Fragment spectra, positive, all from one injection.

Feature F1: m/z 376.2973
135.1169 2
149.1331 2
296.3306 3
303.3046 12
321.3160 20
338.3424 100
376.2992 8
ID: Composition C22H43KNO+; not identified further. Another ion of the same compound would help confirm this. Much of the strong signal is not assigned to this ion. Observed at 4.4 min.

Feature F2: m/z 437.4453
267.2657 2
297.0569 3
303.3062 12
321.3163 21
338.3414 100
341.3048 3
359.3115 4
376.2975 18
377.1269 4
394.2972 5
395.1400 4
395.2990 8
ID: Ranked ion formulas (unconfirmed): C28H57N2O+ (score 0.22, explains 38%). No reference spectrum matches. Observed at 4.4 min.

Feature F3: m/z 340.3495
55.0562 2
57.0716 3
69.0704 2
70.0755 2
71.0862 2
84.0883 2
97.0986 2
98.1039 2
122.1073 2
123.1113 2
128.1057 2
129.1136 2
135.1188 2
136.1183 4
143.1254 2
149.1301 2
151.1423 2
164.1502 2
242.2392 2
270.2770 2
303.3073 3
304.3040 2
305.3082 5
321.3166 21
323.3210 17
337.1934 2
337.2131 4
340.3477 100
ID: By mass alone: 71.0862 C5H11+, 69.0704 C5H9+. No formula scored well. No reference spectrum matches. Observed at 4.5 min.

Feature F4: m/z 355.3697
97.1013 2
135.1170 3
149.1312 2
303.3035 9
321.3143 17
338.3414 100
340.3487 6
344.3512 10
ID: Best ion formula, uncertain: C22H47N2O+. Observed at 4.5 min.
Peak assignments: 338.3414 C22H44NO+ (NH3 lost)

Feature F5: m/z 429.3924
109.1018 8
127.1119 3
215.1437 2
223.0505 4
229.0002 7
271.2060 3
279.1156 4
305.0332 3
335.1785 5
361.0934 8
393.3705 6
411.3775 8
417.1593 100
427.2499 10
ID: Best ion formula, uncertain: C26H53O4+. Much of the strong signal is not assigned to this ion. Observed at 4.6 min.

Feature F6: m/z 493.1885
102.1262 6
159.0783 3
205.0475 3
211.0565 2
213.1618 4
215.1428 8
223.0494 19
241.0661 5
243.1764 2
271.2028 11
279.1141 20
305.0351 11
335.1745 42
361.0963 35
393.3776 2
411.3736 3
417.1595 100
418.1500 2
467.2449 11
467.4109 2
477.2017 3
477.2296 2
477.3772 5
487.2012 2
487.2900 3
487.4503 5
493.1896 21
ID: Best ion formula, uncertain: C25H35O6P2+. May be an in-source fragment. Observed at 4.6 min.
Peak assignments: 493.1896 C25H35O6P2+ precursor; 417.1595 C19H31O6P2+ (C6H4 lost); 305.0351 C11H15O6P2+ (C14H20 lost); 279.1141 C15H20O3P+; 223.0494 C4H17O6P2+; 215.1428 C15H19O+

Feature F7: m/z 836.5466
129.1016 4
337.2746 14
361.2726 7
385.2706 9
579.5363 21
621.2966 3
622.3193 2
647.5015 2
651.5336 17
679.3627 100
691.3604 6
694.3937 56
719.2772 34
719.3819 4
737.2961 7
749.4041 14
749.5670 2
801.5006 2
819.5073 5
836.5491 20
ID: Best ion formula, uncertain: C46H79NO10P+. A better scan would help confirm this. Observed at 4.7 min.
Peak assignments: 836.5491 C46H79NO10P+ precursor; 679.3627 C36H56O10P+ (C10H23N lost); 579.5363 C37H71O4+; 385.2706 C18H42O6P+; 361.2726 C23H37O3+; 337.2746 C21H37O3+

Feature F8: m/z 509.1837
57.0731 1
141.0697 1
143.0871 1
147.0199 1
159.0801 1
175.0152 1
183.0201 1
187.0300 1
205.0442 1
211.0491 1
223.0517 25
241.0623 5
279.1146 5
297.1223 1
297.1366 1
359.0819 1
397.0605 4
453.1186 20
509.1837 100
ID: Reads as metal adduct ion. Observed at 4.7 min.

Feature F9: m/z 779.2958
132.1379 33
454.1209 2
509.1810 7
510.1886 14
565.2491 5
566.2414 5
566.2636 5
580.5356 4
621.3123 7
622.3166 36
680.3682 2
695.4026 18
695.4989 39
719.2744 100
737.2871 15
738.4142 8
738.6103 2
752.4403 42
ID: Neutral losses: C2H2O to 737.2871, C2H4O2 to 719.2744. By mass alone: 132.1379 C7H18NO+. No formula scored well. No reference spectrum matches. Observed at 4.7 min.

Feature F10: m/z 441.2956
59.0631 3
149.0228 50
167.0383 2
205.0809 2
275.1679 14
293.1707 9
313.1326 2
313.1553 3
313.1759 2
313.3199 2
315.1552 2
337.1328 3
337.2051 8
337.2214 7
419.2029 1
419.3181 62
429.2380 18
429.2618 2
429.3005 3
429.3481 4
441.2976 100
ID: Composition C26H42NaO4+; not identified further. Another ion of the same compound would help confirm this. Observed at 4.8 min.

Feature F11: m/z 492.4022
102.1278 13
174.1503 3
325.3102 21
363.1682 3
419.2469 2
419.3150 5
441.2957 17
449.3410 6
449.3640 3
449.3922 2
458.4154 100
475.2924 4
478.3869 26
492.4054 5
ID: Neutral losses: H2S to 458.4154. By mass alone: 102.1278 C6H16N+. No formula scored well. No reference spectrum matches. Observed at 4.8 min.

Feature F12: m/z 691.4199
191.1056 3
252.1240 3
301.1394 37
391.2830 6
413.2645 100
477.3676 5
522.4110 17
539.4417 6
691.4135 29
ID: Ion C40H60NaO8+, likely [M+Na]+ of C40H60O8; structure open. Observed at 5.0 min.
Peak assignments: 691.4135 C40H60NaO8+ precursor; 477.3676 C31H50NaO2+; 413.2645 C24H38NaO4+; 301.1394 C16H22NaO4+
Candidates for C40H60O8 [M+Na]+, with the chance of each: CCC(C)C(=O)c1c(O)c(CC=C(C)C)c(O)c(C(CCCCC(C)C)c2c(O)c(CC=C(C)C)c(O)c(C(O)C(C)CC)c2O)c1O (in silico), p=0.14; none of these, p=0.86

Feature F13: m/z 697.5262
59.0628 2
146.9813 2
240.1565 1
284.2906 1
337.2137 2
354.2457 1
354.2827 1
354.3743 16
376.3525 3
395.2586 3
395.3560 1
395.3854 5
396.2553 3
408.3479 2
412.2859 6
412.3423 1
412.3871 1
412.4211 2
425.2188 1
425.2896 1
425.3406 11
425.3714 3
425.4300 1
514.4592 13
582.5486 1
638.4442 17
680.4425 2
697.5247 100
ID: Best ion formula, uncertain: C37H75N2NaO6P+. Observed at 5.0 min.
Peak assignments: 697.5247 C37H75N2NaO6P+ precursor; 425.3406 C22H50O5P+; 408.3479 C25H46NO3+; 395.3854 C26H51O2+; 376.3525 C23H47NNaO+; 354.3743 C23H48NO+; 240.1565 C11H23NNaO3+; 146.9813 C2H5NaO4P+

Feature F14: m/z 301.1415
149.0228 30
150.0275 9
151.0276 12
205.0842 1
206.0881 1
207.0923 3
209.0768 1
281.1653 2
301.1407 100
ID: Ion C16H22NaO4+, likely [M+Na]+ of C16H22O4; structure open. Likely class: Benzene and substituted derivatives. Observed at 5.0 min.
Peak assignments: 301.1407 C16H22NaO4+ precursor; 149.0228 C8H5O3+ (C8H17NaO lost)
Candidates for C16H22O4 [M+Na]+, with the chance of each: Dibutyl phthalate, CCCCOC(=O)c1ccccc1C(=O)OCCCC, p=0.30; Diisobutyl phthalate, CC(C)COC(=O)c1ccccc1C(=O)OCC(C)C, p=0.11; Dibutyl terephthalate, CCCCOC(=O)c1ccc(C(=O)OCCCC)cc1, p=0.08; none of these, p=0.51

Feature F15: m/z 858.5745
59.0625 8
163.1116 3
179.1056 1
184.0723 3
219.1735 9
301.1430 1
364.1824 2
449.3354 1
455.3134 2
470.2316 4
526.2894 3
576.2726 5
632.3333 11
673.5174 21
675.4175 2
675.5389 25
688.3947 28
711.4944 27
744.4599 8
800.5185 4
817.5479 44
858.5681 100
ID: Best ion formula, uncertain: C50H76N5O7+. Another ion of the same compound would help confirm this. Observed at 5.1 min.
Peak assignments: 858.5681 C50H76N5O7+ precursor; 817.5479 C48H73N4O7+ (C2H3N lost); 800.5185 C48H70N3O7+ (C2H6N2 lost); 744.4599 C44H62N3O7+ (C6H14N2 lost); 688.3947 C40H54N3O7+ (C10H22N2 lost); 632.3333 C36H46N3O7+; 576.2726 C32H38N3O7+; 526.2894 C29H40N3O6+; 219.1735 C15H23O+; 184.0723 C7H10N3O3+; 163.1116 C11H15O+

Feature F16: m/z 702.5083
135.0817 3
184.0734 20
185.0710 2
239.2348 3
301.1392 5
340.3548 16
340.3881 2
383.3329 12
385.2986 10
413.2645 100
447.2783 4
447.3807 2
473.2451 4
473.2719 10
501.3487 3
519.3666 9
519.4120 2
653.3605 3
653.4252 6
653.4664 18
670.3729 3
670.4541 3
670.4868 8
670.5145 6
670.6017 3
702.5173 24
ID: Best ion formula, uncertain: C38H73NO8P+. Observed at 5.1 min.
Peak assignments: 413.2645 C19H42O7P+; 383.3329 C27H43O+; 301.1392 C11H26O7P+; 184.0734 C5H15NO4P+

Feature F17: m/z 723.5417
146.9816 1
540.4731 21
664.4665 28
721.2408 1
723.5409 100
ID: A weak lead: SM 34:2;O2, C39H77N2O6P, [M+Na]+. Observed at 5.2 min.
Peak assignments: 723.5409 C39H77N2NaO6P+ precursor; 664.4665 C36H68NNaO6P+ (C3H9N lost); 540.4731 C34H63NNaO2+ (C5H14NO4P lost)

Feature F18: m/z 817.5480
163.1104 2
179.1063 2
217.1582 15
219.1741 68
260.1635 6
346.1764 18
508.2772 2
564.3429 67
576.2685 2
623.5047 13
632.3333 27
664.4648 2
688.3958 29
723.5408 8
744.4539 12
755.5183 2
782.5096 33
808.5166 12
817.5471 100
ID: Ion C48H73N4O7+, likely [M+NH4]+ of C48H69N3O7; structure open. Likely class: Benzene and substituted derivatives. Observed at 5.2 min.
Peak assignments: 817.5471 C48H73N4O7+ precursor; 782.5096 C48H68N3O6+ (H2O + NH3 lost); 744.4539 C44H62N3O7+ (C4H11N lost); 688.3958 C40H54N3O7+ (C8H19N lost); 632.3333 C36H46N3O7+ (C12H27N lost); 564.3429 C33H46N3O5+; 346.1764 C18H24N3O4+; 260.1635 C16H22NO2+; 219.1741 C15H23O+; 217.1582 C15H21O+
Candidates for C48H69N3O7 [M+NH4]+, with the chance of each: CC(C)(C)c1cc(Cn2c(=O)n(Cc3cc(C(C)(C)C)c(O)c(C(C)(C)C)c3)c(=O)n(C(O)c3cc(C(C)(C)C)c(O)c(C(C)(C)C)c3)c2=O)cc(C(C)(C)C)c1O (in silico), p=0.12; CC(C)(C)c1cc(Cn2c(=O)n(Cc3cc(C(C)(C)C)c(O)c(C(C)(C)C)c3)c(=O)n(Cc3cc(C(C)(C)C)c(O)c(C(C)(C)CO)c3)c2=O)cc(C(C)(C)C)c1O (in silico), p=0.04; none of these, p=0.84

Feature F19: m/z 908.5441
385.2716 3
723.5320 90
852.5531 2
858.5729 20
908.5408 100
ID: Best ion formula, uncertain: C52H79NO10P+. Observed at 5.2 min.

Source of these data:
Species: Mus musculus
Material: retinal tissue
Time: 1 year old
Genotype: Abca1/Abcg1 double knockout, rod specific
Data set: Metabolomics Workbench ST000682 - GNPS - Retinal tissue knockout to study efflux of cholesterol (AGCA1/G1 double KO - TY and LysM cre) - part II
